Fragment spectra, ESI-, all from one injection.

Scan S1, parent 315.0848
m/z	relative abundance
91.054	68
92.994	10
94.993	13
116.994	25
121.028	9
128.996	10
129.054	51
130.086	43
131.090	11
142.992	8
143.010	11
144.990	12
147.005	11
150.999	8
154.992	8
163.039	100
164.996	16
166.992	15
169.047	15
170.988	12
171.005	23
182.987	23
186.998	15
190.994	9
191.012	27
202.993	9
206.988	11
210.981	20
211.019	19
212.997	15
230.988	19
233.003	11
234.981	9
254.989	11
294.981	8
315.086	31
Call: Best ion formula, uncertain: C15H14F3O4-. The spectrum may be mixed. Eluted at 5.6 min. Collision energy 40.
Peaks:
m/z 315.086 C15H14F3O4- precursor
m/z 211.019 C10H5F2O3- (C5H9FO lost)
m/z 190.994 C7H2F3O3- (C8H12O lost)
m/z 143.010 C7H2F3- (C8H12O4 lost)
m/z 129.054 C6H9O3- (C9H5F3O lost)
m/z 121.028 C7H5O2- (C8H9F3O2 lost)
m/z 116.994 C5F3- (C10H14O4 lost)
m/z 92.994 C3F3-
m/z 91.054 C7H7-

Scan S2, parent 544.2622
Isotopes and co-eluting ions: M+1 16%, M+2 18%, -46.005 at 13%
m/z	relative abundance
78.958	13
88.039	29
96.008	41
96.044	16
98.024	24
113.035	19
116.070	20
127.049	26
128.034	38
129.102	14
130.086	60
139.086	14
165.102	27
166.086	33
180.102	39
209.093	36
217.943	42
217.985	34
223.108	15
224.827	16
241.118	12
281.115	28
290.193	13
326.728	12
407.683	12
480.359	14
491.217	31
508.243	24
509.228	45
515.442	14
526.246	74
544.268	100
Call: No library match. No confident formula. Precursor loses 2 H2O to 508.243. Eluted at 5.6 min. Collision energy 40.

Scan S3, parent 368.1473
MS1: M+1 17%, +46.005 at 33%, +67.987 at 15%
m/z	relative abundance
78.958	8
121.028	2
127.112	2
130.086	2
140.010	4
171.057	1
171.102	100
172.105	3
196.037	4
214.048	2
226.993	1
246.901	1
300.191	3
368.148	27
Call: C14H27NO8P-; most likely C14H28NO8P as [M-H]-. No structure assigned. Likely class: Glycerophospholipids. Eluted at 5.6 min. Collision energy 40.
Peaks:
m/z 368.148 C14H27NO8P- precursor
m/z 196.037 C5H11NO5P- (C9H16O3 lost)
m/z 171.102 C9H15O3- (C5H12NO5P lost)
m/z 78.958 O3P-

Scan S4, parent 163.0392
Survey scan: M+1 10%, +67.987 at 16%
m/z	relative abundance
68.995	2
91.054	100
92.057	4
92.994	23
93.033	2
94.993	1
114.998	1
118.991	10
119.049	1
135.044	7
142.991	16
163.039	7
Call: C9H7O3-; most likely C9H8O3 as [M-H]-. No structure assigned. Eluted at 5.6 min. Collision energy 40.
Chance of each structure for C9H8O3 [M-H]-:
Phenylpyruvic acid, O=C(O)C(=O)Cc1ccccc1, p=0.14
3-ethenyl-4-[(Z)-prop-1-enyl]furan-2,5-dione, C=CC1=C(C=CC)C(=O)OC1=O, p=0.03
something else, p=0.83
Peaks:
m/z 163.039 C9H7O3- precursor
m/z 135.044 C8H7O2- (CO lost)
m/z 91.054 C7H7- (C2O3 lost)

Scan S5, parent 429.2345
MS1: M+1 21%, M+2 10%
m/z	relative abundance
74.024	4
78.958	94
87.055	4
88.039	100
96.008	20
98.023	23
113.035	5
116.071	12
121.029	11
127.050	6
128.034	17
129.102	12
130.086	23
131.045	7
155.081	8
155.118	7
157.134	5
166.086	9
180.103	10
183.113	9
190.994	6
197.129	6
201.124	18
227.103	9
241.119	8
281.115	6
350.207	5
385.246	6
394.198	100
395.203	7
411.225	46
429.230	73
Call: C19H33N4O7-; most likely C19H34N4O7 as [M-H]-. No structure assigned. Eluted at 5.6 min. Collision energy 40.
Peaks:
m/z 429.230 C19H33N4O7- precursor
m/z 411.225 C19H31N4O6- (H2O lost)
m/z 394.198 C19H28N3O6- (H2O + NH3 lost)
m/z 385.246 C18H33N4O5- (CO2 lost)
m/z 350.207 C18H28N3O4- (CH5NO3 lost)
m/z 241.119 C11H17N2O4- (C8H16N2O3 lost)
m/z 227.103 C10H15N2O4-
m/z 201.124 C9H17N2O3-
m/z 197.129 C10H17N2O2-
m/z 190.994 C4H3N2O7-
m/z 183.113 C9H15N2O2-
m/z 180.103 C10H14NO2-
m/z 166.086 C9H12NO2-
m/z 157.134 C8H17N2O-
m/z 155.118 C8H15N2O-
m/z 155.081 C7H11N2O2-
m/z 131.045 C4H7N2O3-
m/z 130.086 C6H12NO2-
m/z 129.102 C6H13N2O-
m/z 128.034 C5H6NO3-
m/z 127.050 C5H7N2O2-
m/z 121.029 C7H5O2-
m/z 116.071 C5H10NO2-
m/z 113.035 C4H5N2O2-
m/z 98.023 C4H4NO2-
m/z 96.008 C4H2NO2-
m/z 88.039 C3H6NO2-
m/z 87.055 C3H7N2O-
m/z 74.024 C2H4NO2-

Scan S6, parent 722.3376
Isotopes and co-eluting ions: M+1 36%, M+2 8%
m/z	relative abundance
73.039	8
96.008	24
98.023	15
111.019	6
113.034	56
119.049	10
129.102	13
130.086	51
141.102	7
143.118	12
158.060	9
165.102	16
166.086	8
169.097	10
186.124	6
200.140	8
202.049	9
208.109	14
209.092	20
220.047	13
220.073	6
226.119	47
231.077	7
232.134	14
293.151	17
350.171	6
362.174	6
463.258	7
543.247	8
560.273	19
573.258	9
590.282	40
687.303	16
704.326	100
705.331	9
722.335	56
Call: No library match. No confident formula. Precursor loses H2O to 704.326, H2O + NH3 to 687.303. Eluted at 5.6 min. Collision energy 40.

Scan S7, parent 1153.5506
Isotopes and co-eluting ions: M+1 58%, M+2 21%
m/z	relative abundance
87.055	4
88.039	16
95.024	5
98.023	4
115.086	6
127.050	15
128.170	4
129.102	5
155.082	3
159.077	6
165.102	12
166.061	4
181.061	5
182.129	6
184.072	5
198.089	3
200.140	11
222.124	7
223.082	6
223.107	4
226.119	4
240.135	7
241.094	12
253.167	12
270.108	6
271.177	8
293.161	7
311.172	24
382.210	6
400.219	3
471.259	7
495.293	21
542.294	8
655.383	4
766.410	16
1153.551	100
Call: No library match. No confident formula. Eluted at 5.6 min. Collision energy 40.

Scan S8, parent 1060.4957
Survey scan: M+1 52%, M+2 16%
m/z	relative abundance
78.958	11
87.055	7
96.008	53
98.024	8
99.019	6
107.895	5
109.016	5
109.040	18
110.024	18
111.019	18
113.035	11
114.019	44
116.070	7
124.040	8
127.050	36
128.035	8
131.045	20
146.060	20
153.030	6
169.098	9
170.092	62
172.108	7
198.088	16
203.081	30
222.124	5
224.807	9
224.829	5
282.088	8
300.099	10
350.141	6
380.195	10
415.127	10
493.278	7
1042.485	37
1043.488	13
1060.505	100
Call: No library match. No confident formula. Precursor loses H2O to 1042.485. Eluted at 5.6 min. Collision energy 40.

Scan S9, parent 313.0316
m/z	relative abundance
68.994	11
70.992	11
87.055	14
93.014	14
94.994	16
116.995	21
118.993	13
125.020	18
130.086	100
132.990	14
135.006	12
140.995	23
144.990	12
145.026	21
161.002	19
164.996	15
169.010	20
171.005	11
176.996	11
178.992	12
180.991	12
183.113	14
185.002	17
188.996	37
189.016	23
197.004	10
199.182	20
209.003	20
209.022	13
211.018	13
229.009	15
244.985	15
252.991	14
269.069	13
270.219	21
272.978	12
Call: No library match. Ranked ion formulas (unconfirmed): C12H13N2O4S2-, score 0.29. The spectrum may be mixed. Eluted at 5.6 min. Collision energy 40.

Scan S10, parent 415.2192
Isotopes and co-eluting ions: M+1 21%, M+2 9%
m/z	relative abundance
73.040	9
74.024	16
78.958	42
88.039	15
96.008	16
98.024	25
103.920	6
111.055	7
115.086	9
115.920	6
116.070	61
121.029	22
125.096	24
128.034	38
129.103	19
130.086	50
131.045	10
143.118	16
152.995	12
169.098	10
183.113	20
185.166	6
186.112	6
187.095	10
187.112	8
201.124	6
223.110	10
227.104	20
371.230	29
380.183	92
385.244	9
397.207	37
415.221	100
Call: C18H31N4O7-; most likely C18H32N4O7 as [M-H]-. No structure assigned. Likely class: Polypeptides. This scan alone may not settle the call. Eluted at 5.6 min. Collision energy 40.
Peaks:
m/z 415.221 C18H31N4O7- precursor
m/z 397.207 C18H29N4O6- (H2O lost)
m/z 380.183 C18H26N3O6- (H2O + NH3 lost)
m/z 371.230 C17H31N4O5- (CO2 lost)
m/z 227.104 C10H15N2O4- (C8H16N2O3 lost)
m/z 223.110 C11H15N2O3- (C7H16N2O4 lost)
m/z 201.124 C9H17N2O3-
m/z 187.112 C13H15O-
m/z 186.112 C9H16NO3-
m/z 185.166 C10H21N2O-
m/z 183.113 C9H15N2O2-
m/z 169.098 C8H13N2O2-
m/z 143.118 C7H15N2O-
m/z 131.045 C4H7N2O3-
m/z 130.086 C6H12NO2-
m/z 129.103 C6H13N2O-
m/z 128.034 C5H6NO3-
m/z 125.096 C8H13O-
m/z 121.029 C7H5O2-
m/z 116.070 C5H10NO2-
m/z 115.086 C5H11N2O-
m/z 111.055 C5H7N2O-
m/z 98.024 C4H4NO2-
m/z 96.008 C4H2NO2-
m/z 88.039 C3H6NO2-
m/z 74.024 C2H4NO2-
m/z 73.040 C2H5N2O-

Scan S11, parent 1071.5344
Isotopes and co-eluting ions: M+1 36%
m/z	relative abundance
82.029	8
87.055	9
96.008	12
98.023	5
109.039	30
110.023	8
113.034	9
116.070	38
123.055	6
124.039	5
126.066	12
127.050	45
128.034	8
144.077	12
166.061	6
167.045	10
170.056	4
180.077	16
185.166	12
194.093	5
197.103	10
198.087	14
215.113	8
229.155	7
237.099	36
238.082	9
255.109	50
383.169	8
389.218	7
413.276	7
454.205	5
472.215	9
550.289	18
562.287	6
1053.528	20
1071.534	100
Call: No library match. No confident formula. Eluted at 5.6 min. Collision energy 40.

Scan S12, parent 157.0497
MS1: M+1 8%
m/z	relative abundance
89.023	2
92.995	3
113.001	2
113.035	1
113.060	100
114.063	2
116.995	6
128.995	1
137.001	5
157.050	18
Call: C7H9O4-; most likely C7H10O4 as [M-H]-. No structure assigned. Eluted at 5.6 min. Collision energy 40.
Peaks:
m/z 157.050 C7H9O4- precursor
m/z 113.060 C6H9O2- (CO2 lost)

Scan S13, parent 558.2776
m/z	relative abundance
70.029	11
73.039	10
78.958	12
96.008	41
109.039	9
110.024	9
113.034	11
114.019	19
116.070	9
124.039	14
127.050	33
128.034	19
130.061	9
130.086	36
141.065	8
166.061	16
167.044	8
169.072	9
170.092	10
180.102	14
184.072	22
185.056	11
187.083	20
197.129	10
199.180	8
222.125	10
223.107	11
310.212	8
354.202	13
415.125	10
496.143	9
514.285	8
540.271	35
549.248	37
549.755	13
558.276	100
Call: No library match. No confident formula. The spectrum may be mixed. Eluted at 5.6 min. Collision energy 40.

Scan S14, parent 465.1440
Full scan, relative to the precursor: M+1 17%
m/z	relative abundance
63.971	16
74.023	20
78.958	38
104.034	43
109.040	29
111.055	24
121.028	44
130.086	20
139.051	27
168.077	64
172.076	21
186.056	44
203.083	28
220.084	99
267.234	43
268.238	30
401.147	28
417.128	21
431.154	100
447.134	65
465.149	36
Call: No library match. No confident formula. Precursor loses H2O to 447.134, H2S to 431.154. Eluted at 5.6 min. Collision energy 40.

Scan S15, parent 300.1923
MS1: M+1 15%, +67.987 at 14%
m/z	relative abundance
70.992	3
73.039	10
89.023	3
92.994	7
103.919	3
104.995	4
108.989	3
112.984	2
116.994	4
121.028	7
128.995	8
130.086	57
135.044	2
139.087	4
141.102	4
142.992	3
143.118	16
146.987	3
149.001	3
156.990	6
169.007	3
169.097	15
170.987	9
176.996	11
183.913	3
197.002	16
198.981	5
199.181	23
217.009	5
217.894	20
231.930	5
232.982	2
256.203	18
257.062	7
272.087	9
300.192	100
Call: Best ion formula, uncertain: C14H26N3O4-. Eluted at 5.6 min. Collision energy 40.
Chance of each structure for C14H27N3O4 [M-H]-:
Gly-Leu-Leu, CC(C)CC(NC(=O)C(CC(C)C)NC(=O)CN)C(=O)O, p=0.14
Gly-Ile-Ile, CCC(C)C(NC(=O)C(NC(=O)CN)C(C)CC)C(=O)O, p=0.11
Gly-Leu-Ile, CCC(C)C(NC(=O)C(CC(C)C)NC(=O)CN)C(=O)O, p=0.07
Gly-Ile-Leu, CCC(C)C(NC(=O)CN)C(=O)NC(CC(C)C)C(=O)O, p=0.06
Ile-Gly-Ile, CCC(C)C(N)C(=O)NCC(=O)NC(C(=O)O)C(C)CC, p=0.04
something else, p=0.58
Peaks:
m/z 300.192 C14H26N3O4- precursor
m/z 256.203 C13H26N3O2- (CO2 lost)
m/z 199.181 C11H23N2O- (C3H3NO3 lost)
m/z 169.097 C8H13N2O2- (C6H13NO2 lost)
m/z 143.118 C7H15N2O- (C7H11NO3 lost)
m/z 141.102 C7H13N2O- (C7H13NO3 lost)
m/z 139.087 C7H11N2O- (C7H15NO3 lost)
m/z 135.044 C8H7O2- (C6H19N3O2 lost)
m/z 130.086 C6H12NO2- (C8H14N2O2 lost)
m/z 128.995 C3HN2O4- (C11H25N lost)
m/z 121.028 C7H5O2- (C7H21N3O2 lost)
m/z 116.994 C2HN2O4- (C12H25N lost)
m/z 89.023 C3H5O3-
m/z 73.039 C2H5N2O-

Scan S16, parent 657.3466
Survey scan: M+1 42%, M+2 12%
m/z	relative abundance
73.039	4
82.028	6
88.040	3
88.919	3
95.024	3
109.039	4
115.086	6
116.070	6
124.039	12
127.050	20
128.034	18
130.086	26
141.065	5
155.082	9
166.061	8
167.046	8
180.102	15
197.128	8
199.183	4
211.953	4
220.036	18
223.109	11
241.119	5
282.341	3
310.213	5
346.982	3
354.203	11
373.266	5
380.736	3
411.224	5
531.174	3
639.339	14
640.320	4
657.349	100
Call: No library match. Ranked ion formulas (unconfirmed): C34H49N4O9-, score 0.21; C38H49N4O4S-, score 0.15. Precursor loses NH3 to 640.320. Eluted at 5.6 min. Collision energy 40.

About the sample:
Species: Edwardsiella tarda
MS platform: Agilent 6470A
Material: Bacterial cells
Strain: ATCC 15947
Treatment: exogenous L-arginine
Medium: M9 minimal medium
Time: 5 h
Sample metadata: sample source: Wild-type
Data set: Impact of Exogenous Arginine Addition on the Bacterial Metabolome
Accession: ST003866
